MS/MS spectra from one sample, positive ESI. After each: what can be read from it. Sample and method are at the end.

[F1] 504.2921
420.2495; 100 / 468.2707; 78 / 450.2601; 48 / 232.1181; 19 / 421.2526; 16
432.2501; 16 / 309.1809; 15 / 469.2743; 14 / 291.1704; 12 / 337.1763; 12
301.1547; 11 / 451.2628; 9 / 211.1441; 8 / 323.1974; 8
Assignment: Losses from the precursor: 2 H2O to 468.2707, 3 H2O to 450.2601. Eluted at 2.5 min.

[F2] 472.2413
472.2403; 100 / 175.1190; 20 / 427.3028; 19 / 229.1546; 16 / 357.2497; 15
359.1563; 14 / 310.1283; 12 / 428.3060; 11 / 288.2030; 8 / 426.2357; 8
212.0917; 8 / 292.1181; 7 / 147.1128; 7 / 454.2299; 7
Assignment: Best ion formula, uncertain: C20H34N5O8+. This scan alone may not settle the call. Eluted at 2.4 min.
Assigned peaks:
  m/z 147.1128 C6H15N2O2+
  m/z 175.1190 C6H15N4O2+
  m/z 212.0917 C10H14NO4+
  m/z 229.1546 C11H21N2O3+
  m/z 288.2030 C12H26N5O3+
  m/z 292.1181 C15H18NO5+
  m/z 310.1283 C15H20NO6+
  m/z 357.2497 C17H33N4O4+
  m/z 359.1563 C14H23N4O7+
  m/z 426.2357 C19H32N5O6+ loss of CH2O2
  m/z 454.2299 C20H32N5O7+ loss of H2O
  m/z 472.2403 C20H34N5O8+ (precursor)

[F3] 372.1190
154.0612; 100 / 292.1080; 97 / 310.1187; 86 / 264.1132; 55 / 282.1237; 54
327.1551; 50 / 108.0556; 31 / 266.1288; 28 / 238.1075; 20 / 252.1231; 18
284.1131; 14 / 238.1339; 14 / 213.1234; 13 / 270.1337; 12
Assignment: C18H18N3O6+; most likely C18H17N3O6 as [M+H]+. No structure assigned. Eluted at 2.4 min.
Assigned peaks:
  m/z 108.0556 C5H6N3+
  m/z 154.0612 C6H8N3O2+
  m/z 238.1339 C15H16N3+
  m/z 264.1132 C16H14N3O+
  m/z 266.1288 C16H16N3O+
  m/z 282.1237 C16H16N3O2+ loss of C2H2O4
  m/z 292.1080 C17H14N3O2+ loss of CH4O4
  m/z 310.1187 C17H16N3O3+ loss of CH2O3

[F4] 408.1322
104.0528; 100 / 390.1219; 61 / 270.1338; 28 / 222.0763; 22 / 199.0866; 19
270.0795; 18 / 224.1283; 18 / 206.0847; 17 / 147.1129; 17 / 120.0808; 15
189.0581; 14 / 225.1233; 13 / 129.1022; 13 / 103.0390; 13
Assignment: Probably not a sample metabolite as such: calcium adduct ion, CaC16H24N4O6+. Eluted at 2.3 min.

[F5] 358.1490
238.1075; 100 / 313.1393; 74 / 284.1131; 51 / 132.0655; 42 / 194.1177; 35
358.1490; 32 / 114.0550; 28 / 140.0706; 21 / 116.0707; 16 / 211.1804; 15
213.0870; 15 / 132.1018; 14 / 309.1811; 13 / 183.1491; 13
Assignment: Best ion formula, uncertain: C16H24NO8+. This scan alone may not settle the call. Eluted at 2.4 min.
Assigned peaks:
  m/z 114.0550 C5H8NO2+
  m/z 116.0707 C5H10NO2+
  m/z 132.0655 C5H10NO3+
  m/z 132.1018 C6H14NO2+
  m/z 140.0706 C7H10NO2+
  m/z 194.1177 C11H16NO2+
  m/z 238.1075 C12H16NO4+
  m/z 284.1131 C13H18NO6+ loss of C3H6O2
  m/z 358.1490 C16H24NO8+ (precursor)

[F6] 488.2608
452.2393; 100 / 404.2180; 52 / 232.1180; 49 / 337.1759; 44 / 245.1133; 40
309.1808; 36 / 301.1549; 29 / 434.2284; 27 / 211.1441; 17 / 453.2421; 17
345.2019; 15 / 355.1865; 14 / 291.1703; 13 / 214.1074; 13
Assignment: C22H38N3O9+; most likely C22H37N3O9 as [M+H]+. No structure assigned. Eluted at 2.3 min.
Assigned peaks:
  m/z 211.1441 C11H19N2O2+
  m/z 214.1074 C10H16NO4+
  m/z 232.1180 C10H18NO5+
  m/z 245.1133 C10H17N2O5+
  m/z 291.1703 C16H23N2O3+
  m/z 309.1808 C16H25N2O4+
  m/z 337.1759 C17H25N2O5+
  m/z 345.2019 C16H29N2O6+
  m/z 355.1865 C17H27N2O6+
  m/z 404.2180 C21H30N3O5+ loss of CH8O4
  m/z 434.2284 C22H32N3O6+ loss of 3 H2O
  m/z 452.2393 C22H34N3O7+ loss of 2 H2O

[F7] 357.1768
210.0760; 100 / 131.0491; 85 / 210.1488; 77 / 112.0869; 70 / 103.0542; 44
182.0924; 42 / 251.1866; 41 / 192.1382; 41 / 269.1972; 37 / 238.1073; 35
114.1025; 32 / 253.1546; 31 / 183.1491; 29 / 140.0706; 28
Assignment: C15H25N4O6+; most likely C15H24N4O6 as [M+H]+. No structure assigned. This scan alone may not settle the call. Eluted at 2.1 min.
Assigned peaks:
  m/z 103.0542 C8H7+
  m/z 112.0869 C5H10N3+
  m/z 114.1025 C5H12N3+
  m/z 131.0491 C9H7O+
  m/z 140.0706 C7H10NO2+
  m/z 182.0924 C8H12N3O2+
  m/z 183.1491 C10H19N2O+
  m/z 192.1382 C12H18NO+
  m/z 210.0760 C10H12NO4+
  m/z 210.1488 C12H20NO2+
  m/z 238.1073 C12H16NO4+
  m/z 251.1866 C13H23N4O+
  m/z 253.1546 C13H21N2O3+
  m/z 269.1972 C13H25N4O2+ loss of C2O4

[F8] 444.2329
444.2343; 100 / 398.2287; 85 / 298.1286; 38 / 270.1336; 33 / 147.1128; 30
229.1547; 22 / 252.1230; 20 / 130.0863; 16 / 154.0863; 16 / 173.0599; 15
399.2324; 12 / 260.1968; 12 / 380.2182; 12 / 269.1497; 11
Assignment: C20H34N3O8+; most likely C20H33N3O8 as [M+H]+. No structure assigned. Class: Carboxylic acids and derivatives. Eluted at 2.2 min.
Assigned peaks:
  m/z 130.0863 C6H12NO2+
  m/z 147.1128 C6H15N2O2+
  m/z 154.0863 C8H12NO2+
  m/z 173.0599 C11H9O2+
  m/z 229.1547 C11H21N2O3+
  m/z 252.1230 C13H18NO4+
  m/z 260.1968 C12H26N3O3+
  m/z 269.1497 C13H21N2O4+
  m/z 270.1336 C13H20NO5+
  m/z 298.1286 C14H20NO6+
  m/z 380.2182 C19H30N3O5+ loss of CH2O2 + H2O
  m/z 398.2287 C19H32N3O6+ loss of CH2O2
  m/z 444.2343 C20H34N3O8+ (precursor)

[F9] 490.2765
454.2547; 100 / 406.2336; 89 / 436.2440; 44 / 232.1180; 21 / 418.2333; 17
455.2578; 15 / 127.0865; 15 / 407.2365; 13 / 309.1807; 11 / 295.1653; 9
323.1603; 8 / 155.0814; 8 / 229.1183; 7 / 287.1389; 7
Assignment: Best ion formula, uncertain: C22H40N3O9+. This scan alone may not settle the call. Eluted at 2.1 min.
Assigned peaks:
  m/z 127.0865 C6H11N2O+
  m/z 155.0814 C7H11N2O2+
  m/z 229.1183 C10H17N2O4+
  m/z 232.1180 C10H18NO5+
  m/z 295.1653 C15H23N2O4+
  m/z 309.1807 C16H25N2O4+
  m/z 406.2336 C21H32N3O5+ loss of CH8O4
  m/z 418.2333 C22H32N3O5+ loss of H8O4
  m/z 436.2440 C22H34N3O6+ loss of 3 H2O
  m/z 454.2547 C22H36N3O7+ loss of 2 H2O

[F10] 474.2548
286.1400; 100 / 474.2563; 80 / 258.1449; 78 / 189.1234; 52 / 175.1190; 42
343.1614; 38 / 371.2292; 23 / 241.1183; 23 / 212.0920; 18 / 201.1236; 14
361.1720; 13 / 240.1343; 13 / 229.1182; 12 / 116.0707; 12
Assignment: C20H36N5O8+; most likely C20H35N5O8 as [M+H]+. No structure assigned. Eluted at 2.4 min.
Assigned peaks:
  m/z 116.0707 C5H10NO2+
  m/z 175.1190 C6H15N4O2+
  m/z 189.1234 C8H17N2O3+
  m/z 201.1236 C9H17N2O3+
  m/z 212.0920 C10H14NO4+
  m/z 229.1182 C10H17N2O4+
  m/z 240.1343 C11H18N3O3+
  m/z 241.1183 C11H17N2O4+
  m/z 258.1449 C11H20N3O4+
  m/z 286.1400 C12H20N3O5+
  m/z 343.1614 C14H23N4O6+
  m/z 361.1720 C14H25N4O7+
  m/z 371.2292 C17H31N4O5+
  m/z 474.2563 C20H36N5O8+ (precursor)

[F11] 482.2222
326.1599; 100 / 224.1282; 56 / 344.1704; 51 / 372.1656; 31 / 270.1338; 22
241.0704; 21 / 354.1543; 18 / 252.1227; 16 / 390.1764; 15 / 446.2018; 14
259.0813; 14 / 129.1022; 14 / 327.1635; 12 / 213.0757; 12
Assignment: Probably not a sample metabolite as such: calcium adduct ion, CaC15H39N4O9Na+. Eluted at 2.4 min.

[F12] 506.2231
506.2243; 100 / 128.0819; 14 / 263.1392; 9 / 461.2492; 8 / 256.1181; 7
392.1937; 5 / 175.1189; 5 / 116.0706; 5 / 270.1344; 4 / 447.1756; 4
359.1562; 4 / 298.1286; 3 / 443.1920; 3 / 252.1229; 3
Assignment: C23H32N5O8+; most likely C23H31N5O8 as [M+H]+. No structure assigned. Eluted at 2.4 min.
Assigned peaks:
  m/z 116.0706 C5H10NO2+
  m/z 128.0819 C5H10N3O+
  m/z 175.1189 C6H15N4O2+
  m/z 252.1229 C13H18NO4+
  m/z 256.1181 C12H18NO5+
  m/z 263.1392 C14H19N2O3+
  m/z 298.1286 C14H20NO6+
  m/z 359.1562 C14H23N4O7+
  m/z 392.1937 C18H26N5O5+
  m/z 443.1920 C22H27N4O6+ loss of CH5NO2
  m/z 447.1756 C22H27N2O8+ loss of CH5N3
  m/z 506.2243 C23H32N5O8+ (precursor)

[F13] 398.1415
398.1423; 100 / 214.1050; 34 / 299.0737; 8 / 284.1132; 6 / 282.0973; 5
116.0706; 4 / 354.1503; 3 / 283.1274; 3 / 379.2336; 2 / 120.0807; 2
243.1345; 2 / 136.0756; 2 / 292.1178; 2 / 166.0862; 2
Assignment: Best ion formula, uncertain: C16H25NNaO9+. This scan alone may not settle the call. Eluted at 2.2 min.
Assigned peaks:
  m/z 116.0706 C5H10NO2+
  m/z 136.0756 C8H10NO+
  m/z 166.0862 C9H12NO2+
  m/z 214.1050 C8H17NNaO4+
  m/z 282.0973 C13H16NO6+
  m/z 284.1132 C13H18NO6+
  m/z 292.1178 C15H18NO5+
  m/z 299.0737 C11H16NaO8+ loss of C5H9NO
  m/z 398.1423 C16H25NNaO9+ (precursor)

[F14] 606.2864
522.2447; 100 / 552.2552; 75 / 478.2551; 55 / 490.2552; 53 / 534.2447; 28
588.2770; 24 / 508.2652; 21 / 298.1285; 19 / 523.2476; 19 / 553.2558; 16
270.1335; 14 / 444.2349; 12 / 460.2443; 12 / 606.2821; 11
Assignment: Losses from the precursor: H2O to 588.2770, 3 H2O to 552.2552, C6H10O5 to 444.2349. Eluted at 2.3 min.

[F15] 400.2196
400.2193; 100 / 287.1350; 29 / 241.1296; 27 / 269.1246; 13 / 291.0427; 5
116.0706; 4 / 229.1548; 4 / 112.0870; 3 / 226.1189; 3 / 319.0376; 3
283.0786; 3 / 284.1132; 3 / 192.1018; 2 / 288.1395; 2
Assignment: Best ion formula, uncertain: C17H30N5O6+. Another ion of the same compound would help confirm this. Eluted at 2.1 min.
Assigned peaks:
  m/z 112.0870 C5H10N3+
  m/z 116.0706 C5H10NO2+
  m/z 192.1018 C11H14NO2+
  m/z 226.1189 C10H16N3O3+
  m/z 229.1548 C11H21N2O3+
  m/z 241.1296 C10H17N4O3+
  m/z 269.1246 C11H17N4O4+
  m/z 284.1132 C13H18NO6+
  m/z 287.1350 C11H19N4O5+
  m/z 400.2193 C17H30N5O6+ (precursor)

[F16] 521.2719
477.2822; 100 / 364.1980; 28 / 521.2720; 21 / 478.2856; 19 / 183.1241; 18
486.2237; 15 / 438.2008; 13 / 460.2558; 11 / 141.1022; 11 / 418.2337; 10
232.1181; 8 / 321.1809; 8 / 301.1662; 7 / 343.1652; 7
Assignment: Best ion formula, uncertain: C24H37N6O7+. Eluted at 2.5 min.
Assigned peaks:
  m/z 141.1022 C7H13N2O+
  m/z 183.1241 C8H15N4O+
  m/z 232.1181 C10H18NO5+
  m/z 301.1662 C16H21N4O2+
  m/z 321.1809 C17H25N2O4+
  m/z 343.1652 C19H23N2O4+
  m/z 364.1980 C17H26N5O4+
  m/z 418.2337 C22H32N3O5+
  m/z 438.2008 C22H26N6O4+•
  m/z 460.2558 C23H34N5O5+ loss of CH3NO2
  m/z 477.2822 C23H37N6O5+ loss of CO2
  m/z 521.2720 C24H37N6O7+ (precursor)

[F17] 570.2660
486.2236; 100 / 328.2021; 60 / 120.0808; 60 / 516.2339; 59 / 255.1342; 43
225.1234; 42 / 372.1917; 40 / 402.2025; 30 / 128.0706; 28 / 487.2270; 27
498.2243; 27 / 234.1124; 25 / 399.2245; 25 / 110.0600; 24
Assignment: Tentative formulas, best first: C26H40N3O11+ (96% of fragment height). Top candidate: [M+H]+ of C26H39N3O11. Assuming C26H40N3O11+: assigned ions: 516.2339 C26H34N3O8+, 498.2243 C26H32N3O7+, 486.2236 C25H32N3O7+, 402.2025 C21H28N3O5+, 372.1917 C20H26N3O4+, 328.2021 C19H26N3O2+, 255.1342 C12H19N2O4+, 234.1124 C13H16NO3+, 225.1234 C11H17N2O3+, 128.0706 C6H10NO2+, 110.0600 C6H8NO+. Losses from the precursor: 3 H2O to 516.2339. Eluted at 2.1 min.

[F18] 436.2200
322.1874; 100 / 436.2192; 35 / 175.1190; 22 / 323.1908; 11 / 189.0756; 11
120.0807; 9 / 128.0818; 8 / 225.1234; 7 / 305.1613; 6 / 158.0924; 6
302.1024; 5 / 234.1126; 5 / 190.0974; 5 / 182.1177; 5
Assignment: Best ion formula, uncertain: C20H30N5O6+. Eluted at 2.2 min.
Assigned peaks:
  m/z 128.0818 C5H10N3O+
  m/z 158.0924 C6H12N3O2+
  m/z 175.1190 C6H15N4O2+
  m/z 182.1177 C10H16NO2+
  m/z 189.0756 C8H13O5+
  m/z 190.0974 C10H12N3O+
  m/z 225.1234 C11H17N2O3+
  m/z 234.1126 C13H16NO3+
  m/z 302.1024 C16H16NO5+
  m/z 305.1613 C15H21N4O3+
  m/z 322.1874 C15H24N5O3+
  m/z 436.2192 C20H30N5O6+ (precursor)

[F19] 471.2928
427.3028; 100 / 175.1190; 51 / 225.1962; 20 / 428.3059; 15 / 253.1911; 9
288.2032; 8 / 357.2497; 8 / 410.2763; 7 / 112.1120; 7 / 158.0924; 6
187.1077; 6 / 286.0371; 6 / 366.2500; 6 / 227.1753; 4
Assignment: Tentative formulas, best first: C21H39N6O6+ (87% of fragment height). Losses from the precursor: CO2 to 427.3028. By mass alone: 158.0924 C6H12N3O2+, 112.1120 C7H14N+. Eluted at 2.3 min.

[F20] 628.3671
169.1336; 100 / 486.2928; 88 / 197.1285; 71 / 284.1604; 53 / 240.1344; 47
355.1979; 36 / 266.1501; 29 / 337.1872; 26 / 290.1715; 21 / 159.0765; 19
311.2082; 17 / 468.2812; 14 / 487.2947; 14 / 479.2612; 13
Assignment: By mass alone: 169.1336 C9H17N2O+, 159.0765 C6H11N2O3+. Eluted at 2.5 min.

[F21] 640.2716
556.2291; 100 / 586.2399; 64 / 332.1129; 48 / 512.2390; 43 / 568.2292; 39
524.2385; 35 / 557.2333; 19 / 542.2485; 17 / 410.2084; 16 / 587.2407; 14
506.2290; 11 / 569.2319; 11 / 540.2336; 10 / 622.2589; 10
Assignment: Losses from the precursor: 3 H2O to 586.2399. Eluted at 2.4 min.

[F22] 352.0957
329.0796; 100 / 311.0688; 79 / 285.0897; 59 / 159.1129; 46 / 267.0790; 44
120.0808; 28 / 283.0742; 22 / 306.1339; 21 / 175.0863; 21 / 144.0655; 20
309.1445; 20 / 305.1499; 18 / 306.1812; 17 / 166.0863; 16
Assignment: By mass alone: 144.0655 C6H10NO3+. Eluted at 2.4 min.

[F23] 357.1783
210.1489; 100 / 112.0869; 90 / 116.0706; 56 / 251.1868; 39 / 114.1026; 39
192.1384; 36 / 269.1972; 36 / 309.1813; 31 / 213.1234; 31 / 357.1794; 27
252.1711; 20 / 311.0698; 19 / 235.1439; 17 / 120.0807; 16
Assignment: By mass alone: 116.0706 C5H10NO2+, 114.1026 C5H12N3+, 112.0869 C5H10N3+. Eluted at 2.5 min.

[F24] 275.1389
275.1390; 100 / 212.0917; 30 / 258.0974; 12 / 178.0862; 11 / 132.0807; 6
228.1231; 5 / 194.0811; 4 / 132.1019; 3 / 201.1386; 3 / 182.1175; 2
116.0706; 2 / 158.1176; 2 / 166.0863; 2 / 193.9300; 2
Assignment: Best ion formula, uncertain: C15H19N2O3+. This scan alone may not settle the call. Eluted at 2.2 min.

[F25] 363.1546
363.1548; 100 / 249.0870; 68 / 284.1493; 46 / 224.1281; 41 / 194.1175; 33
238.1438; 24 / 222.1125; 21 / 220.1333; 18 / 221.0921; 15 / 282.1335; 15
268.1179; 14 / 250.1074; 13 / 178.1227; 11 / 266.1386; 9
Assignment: Best ion formula, uncertain: C18H23N2O6+. Eluted at 2.2 min.
Assigned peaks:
  m/z 178.1227 C11H16NO+
  m/z 194.1175 C11H16NO2+
  m/z 220.1333 C13H18NO2+
  m/z 221.0921 C11H13N2O3+
  m/z 222.1125 C12H16NO3+
  m/z 224.1281 C12H18NO3+
  m/z 238.1438 C13H20NO3+
  m/z 249.0870 C12H13N2O4+
  m/z 250.1074 C13H16NO4+
  m/z 266.1386 C14H20NO4+ loss of C4H3NO2
  m/z 268.1179 C13H18NO5+ loss of C5H5NO
  m/z 282.1335 C14H20NO5+ loss of C4H3NO
  m/z 363.1548 C18H23N2O6+ (precursor)

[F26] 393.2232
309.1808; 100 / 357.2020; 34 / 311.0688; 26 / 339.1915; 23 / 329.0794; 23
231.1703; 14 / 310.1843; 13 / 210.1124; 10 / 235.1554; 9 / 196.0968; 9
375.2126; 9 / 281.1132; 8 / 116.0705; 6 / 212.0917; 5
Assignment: Best ion formula, uncertain: C17H33N2O8+. Eluted at 2.5 min.
Assigned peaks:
  m/z 116.0705 C5H10NO2+
  m/z 196.0968 C10H14NO3+
  m/z 210.1124 C11H16NO3+
  m/z 212.0917 C10H14NO4+
  m/z 231.1703 C11H23N2O3+
  m/z 309.1808 C16H25N2O4+ loss of CH8O4
  m/z 339.1915 C17H27N2O5+ loss of 3 H2O
  m/z 357.2020 C17H29N2O6+ loss of 2 H2O
  m/z 375.2126 C17H31N2O7+ loss of H2O

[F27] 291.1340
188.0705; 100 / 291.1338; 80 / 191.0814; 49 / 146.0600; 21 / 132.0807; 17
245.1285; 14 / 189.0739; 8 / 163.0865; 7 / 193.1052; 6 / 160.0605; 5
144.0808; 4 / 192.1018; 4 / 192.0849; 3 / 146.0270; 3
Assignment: C15H19N2O4+; most likely C15H18N2O4 as [M+H]+. No structure assigned. Eluted at 2.2 min.
Assigned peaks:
  m/z 132.0807 C9H10N+
  m/z 146.0600 C9H8NO+
  m/z 160.0605 C6H10NO4+
  m/z 163.0865 C9H11N2O+
  m/z 188.0705 C11H10NO2+
  m/z 191.0814 C10H11N2O2+
  m/z 245.1285 C14H17N2O2+ loss of CH2O2
  m/z 291.1338 C15H19N2O4+ (precursor)
Chance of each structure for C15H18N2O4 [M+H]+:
  18% CC(CC(=O)O)NC(Cc1c[nH]c2ccccc12)C(=O)O
  9% COC(=O)C(C)NC(Cc1c[nH]c2ccccc12)C(=O)O (in silico)
  73% something else

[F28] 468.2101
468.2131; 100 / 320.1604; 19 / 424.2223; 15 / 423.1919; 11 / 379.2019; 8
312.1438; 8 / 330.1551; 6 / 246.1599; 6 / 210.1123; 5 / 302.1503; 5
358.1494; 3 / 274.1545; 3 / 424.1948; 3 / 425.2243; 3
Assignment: Best ion formula, uncertain: C23H31N3NaO6+. Another ion of the same compound would help confirm this. Eluted at 2.2 min.
Assigned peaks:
  m/z 210.1123 C11H16NO3+
  m/z 246.1599 C14H20N3O+
  m/z 274.1545 C15H20N3O2+
  m/z 302.1503 C16H20N3O3+
  m/z 312.1438 C15H22NO6+
  m/z 320.1604 C16H22N3O4+
  m/z 330.1551 C16H23N2NaO4+•
  m/z 358.1494 C17H23N2NaO5+•
  m/z 379.2019 C23H27N2O3+ loss of H4NNaO3
  m/z 424.2223 C22H31N3NaO4+ loss of CO2
  m/z 468.2131 C23H31N3NaO6+ (precursor)

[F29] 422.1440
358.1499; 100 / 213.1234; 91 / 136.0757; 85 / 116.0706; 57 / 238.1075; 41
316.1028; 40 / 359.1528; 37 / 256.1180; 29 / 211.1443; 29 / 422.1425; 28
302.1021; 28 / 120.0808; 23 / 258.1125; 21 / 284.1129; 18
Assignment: Best ion formula, uncertain: C20H24NO9+. Another ion of the same compound would help confirm this. Eluted at 2.3 min.
Assigned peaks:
  m/z 116.0706 C5H10NO2+
  m/z 136.0757 C8H10NO+
  m/z 238.1075 C12H16NO4+
  m/z 256.1180 C12H18NO5+
  m/z 258.1125 C15H16NO3+
  m/z 284.1129 C13H18NO6+
  m/z 302.1021 C16H16NO5+
  m/z 316.1028 C13H18NO8+
  m/z 422.1425 C20H24NO9+ (precursor)

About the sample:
Organism: Streptomyces sp. BK447
Mass spectrometer: Q Exactive
Medium: R2A
Method: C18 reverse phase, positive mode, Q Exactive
Strain: Streptomyces sp. BK447
Extract: methanol-water (1:1)
Material: culture supernatant
Data set: Populus trees 153 microbial isolates
Accession: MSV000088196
